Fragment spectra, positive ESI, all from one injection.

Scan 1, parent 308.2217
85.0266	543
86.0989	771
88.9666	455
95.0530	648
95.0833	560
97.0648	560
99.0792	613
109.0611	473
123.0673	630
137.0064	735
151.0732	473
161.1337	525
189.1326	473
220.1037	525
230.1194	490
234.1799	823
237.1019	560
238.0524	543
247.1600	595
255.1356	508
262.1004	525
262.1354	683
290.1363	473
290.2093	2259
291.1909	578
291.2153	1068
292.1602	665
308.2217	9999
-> Ion C18H30NO3+, likely [M+H]+ of C18H29NO3; structure open. Eluted at 3.6 min.

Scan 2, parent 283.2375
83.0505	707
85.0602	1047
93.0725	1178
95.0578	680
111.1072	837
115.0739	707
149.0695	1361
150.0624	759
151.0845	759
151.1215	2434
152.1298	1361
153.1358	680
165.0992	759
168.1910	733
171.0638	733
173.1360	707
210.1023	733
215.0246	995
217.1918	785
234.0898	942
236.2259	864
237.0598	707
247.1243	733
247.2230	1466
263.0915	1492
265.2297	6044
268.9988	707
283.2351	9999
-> Ion formula probably C16H31N2O2+. A better scan would help confirm this. Eluted at 3.6 min.

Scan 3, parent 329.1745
95.0873	519
97.0320	508
105.0325	1079 C7H5O+
115.1141	405
137.0596	384 C8H9O2+
143.0838	363 C11H11+
149.0596	6391 C9H9O2+
163.0758	1006
179.0389	373
183.1075	425
187.0311	363
187.0693	488
221.1255	539
231.0672	353
236.0523	353
249.1193	550
255.0908	436
260.1239	394
269.0518	384
269.1463	602
293.1505	477
295.1792	456
311.1622	415 C20H23O3+ (loss of H2O)
313.0108	384
313.1934	363
327.1218	446
327.2024	405
329.1742	9999 precursor
-> Ion C20H25O4+, likely [M+H]+ of C20H24O4; structure open. Eluted at 3.7 min.

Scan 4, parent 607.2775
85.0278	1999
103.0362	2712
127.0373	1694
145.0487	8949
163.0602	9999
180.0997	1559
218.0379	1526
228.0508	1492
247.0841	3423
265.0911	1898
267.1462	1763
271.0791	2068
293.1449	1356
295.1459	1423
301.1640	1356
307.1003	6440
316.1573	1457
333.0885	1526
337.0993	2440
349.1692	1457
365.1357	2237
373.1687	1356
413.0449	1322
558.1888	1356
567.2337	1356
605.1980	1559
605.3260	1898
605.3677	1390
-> Ion formula probably C31H43O12+. A better scan would help confirm this. Eluted at 3.7 min.

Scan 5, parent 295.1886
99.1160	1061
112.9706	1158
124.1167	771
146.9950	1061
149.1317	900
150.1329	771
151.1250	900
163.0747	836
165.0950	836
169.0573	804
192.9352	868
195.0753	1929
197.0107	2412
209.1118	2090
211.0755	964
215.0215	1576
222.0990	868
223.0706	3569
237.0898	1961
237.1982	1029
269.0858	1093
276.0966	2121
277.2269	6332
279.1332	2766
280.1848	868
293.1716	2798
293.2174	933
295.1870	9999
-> Ion formula probably C17H27O4+. A better scan would help confirm this. Some main peaks are unassigned, so the spectrum may be mixed. Eluted at 3.7 min.

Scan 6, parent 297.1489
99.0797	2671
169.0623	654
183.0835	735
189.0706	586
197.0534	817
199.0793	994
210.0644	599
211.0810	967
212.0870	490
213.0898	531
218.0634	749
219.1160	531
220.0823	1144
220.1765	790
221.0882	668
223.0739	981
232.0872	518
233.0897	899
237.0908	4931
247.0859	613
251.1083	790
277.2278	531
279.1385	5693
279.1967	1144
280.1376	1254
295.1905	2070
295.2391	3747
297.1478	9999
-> Composition C19H21O3+; not identified further. A better scan would help confirm this. Eluted at 3.7 min.

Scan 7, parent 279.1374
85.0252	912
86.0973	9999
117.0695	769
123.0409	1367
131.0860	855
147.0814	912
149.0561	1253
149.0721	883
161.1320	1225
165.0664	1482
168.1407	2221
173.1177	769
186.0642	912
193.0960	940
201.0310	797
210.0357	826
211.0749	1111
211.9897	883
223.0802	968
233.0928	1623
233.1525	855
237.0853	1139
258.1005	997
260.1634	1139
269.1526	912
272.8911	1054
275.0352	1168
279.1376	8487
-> Neutral losses: C5H8 to 211.0749. Low-mass fragments fit 117.0695 C9H9+. Eluted at 3.7 min.

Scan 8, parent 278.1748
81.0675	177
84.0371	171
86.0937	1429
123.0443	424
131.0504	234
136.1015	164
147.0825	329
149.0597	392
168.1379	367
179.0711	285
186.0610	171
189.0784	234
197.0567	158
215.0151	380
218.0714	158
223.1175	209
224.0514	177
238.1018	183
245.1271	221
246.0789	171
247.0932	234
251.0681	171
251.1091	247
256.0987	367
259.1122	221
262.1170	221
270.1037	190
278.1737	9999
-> Ion formula probably C16H24NO3+. Eluted at 3.7 min.

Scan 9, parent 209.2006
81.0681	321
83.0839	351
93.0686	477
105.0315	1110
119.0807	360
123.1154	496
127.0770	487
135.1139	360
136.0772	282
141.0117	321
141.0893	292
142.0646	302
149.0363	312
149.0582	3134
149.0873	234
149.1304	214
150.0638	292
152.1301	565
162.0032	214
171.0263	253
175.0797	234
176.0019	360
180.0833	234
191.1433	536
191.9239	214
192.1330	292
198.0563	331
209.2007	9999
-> Ion formula probably C13H25N2+. A better scan would help confirm this. Eluted at 3.7 min.

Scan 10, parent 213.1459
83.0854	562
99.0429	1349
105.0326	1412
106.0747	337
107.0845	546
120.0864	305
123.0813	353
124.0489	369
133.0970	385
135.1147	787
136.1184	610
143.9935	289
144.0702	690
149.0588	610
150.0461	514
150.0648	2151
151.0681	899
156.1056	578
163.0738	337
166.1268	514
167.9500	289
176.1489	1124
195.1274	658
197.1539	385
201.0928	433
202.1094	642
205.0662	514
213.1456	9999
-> Low-mass fragments fit 107.0845 C8H11+. Eluted at 3.7 min.

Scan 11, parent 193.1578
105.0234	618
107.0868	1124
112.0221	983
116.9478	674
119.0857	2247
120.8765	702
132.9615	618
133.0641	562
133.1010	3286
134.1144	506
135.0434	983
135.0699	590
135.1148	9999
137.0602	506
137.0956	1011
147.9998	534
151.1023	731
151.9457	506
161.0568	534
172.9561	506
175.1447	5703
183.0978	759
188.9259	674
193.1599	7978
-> Neutral losses: C4H8 to 137.0956. Low-mass fragments fit 137.0956 C9H13O+, 133.1010 C10H13+. Eluted at 3.8 min.

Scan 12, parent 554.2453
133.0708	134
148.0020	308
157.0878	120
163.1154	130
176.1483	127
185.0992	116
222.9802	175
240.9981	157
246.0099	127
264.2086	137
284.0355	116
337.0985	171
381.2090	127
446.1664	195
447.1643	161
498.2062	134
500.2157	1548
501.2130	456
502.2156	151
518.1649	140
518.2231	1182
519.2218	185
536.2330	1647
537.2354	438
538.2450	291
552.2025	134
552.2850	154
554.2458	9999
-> Neutral losses: H2O to 536.2330, 2 H2O to 518.2231. Eluted at 3.8 min.

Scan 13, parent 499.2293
112.0878	450
261.1094	9999 C13H18NaO4+
262.1134	1479
337.2482	327
462.2673	554
464.2867	351
-> Ion formula probably C26H36NaO8+. Eluted at 3.8 min.

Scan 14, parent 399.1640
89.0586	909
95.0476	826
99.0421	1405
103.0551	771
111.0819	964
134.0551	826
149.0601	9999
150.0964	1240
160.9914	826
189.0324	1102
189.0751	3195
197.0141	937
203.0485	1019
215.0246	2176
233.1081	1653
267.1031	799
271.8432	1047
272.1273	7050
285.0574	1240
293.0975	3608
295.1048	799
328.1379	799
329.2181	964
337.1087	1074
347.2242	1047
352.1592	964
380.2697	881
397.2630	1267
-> Ion formula probably C19H27O9+. A better scan would help confirm this. Eluted at 3.8 min.

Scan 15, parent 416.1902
99.0403	889
142.9139	1016
149.0586	9999 C9H9O2+
177.1735	1492
178.1580	857 C12H20N+
181.1259	1047
194.0864	1174
195.1568	1206
202.0757	1238 C16H10+•
215.0398	1872 C6H7N4O5+
219.0579	857
225.1640	952
233.0895	952
237.1238	1016 C15H15N3+•
249.1491	952
250.1161	889
261.1034	825
284.0647	1079 C14H10N3O4+
293.1040	857
294.0920	1047
305.1578	825 C15H21N4O3+
337.0584	857
382.2059	1016
390.0843	857
396.0875	1142
413.1509	1079
414.2302	1301
414.3349	1047
-> Ion formula probably C20H26N5O5+. A better scan would help confirm this. Eluted at 3.9 min.

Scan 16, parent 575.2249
261.1101	3305 C15H17O4+
262.1127	471
337.1038	9999
338.1078	2363
339.1127	348
-> Ion formula probably C31H36NaO9+. Eluted at 3.9 min.

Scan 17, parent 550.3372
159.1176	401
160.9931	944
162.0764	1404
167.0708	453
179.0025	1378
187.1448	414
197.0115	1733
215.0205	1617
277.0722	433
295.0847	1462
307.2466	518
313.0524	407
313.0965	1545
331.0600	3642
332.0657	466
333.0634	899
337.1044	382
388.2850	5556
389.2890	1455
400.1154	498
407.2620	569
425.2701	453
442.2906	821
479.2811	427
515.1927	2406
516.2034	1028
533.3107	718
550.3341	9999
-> Ion formula probably C30H48NO8+. A better scan would help confirm this. Eluted at 4.0 min.

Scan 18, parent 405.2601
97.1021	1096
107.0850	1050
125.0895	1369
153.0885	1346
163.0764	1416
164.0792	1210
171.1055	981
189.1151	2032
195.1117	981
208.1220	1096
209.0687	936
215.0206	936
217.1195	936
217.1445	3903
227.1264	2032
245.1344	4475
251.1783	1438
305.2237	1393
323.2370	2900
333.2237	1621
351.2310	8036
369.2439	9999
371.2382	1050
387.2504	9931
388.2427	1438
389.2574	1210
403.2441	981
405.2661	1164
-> Ion formula probably C22H38NaO5+. This ion alone may not settle the call. Eluted at 4.0 min.

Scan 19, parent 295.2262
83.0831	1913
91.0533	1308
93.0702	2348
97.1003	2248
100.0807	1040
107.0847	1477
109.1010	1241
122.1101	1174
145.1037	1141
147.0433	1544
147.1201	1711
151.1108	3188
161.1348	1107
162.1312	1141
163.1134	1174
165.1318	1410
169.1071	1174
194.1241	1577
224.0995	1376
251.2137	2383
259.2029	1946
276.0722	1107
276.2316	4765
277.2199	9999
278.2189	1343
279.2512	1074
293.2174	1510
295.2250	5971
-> Composition C18H31O3+; not identified further. Eluted at 4.0 min.

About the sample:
Organism: Homo sapiens
Mass spectrometer: maXis
Material: feces
Study: Danone fermentation study
Accession: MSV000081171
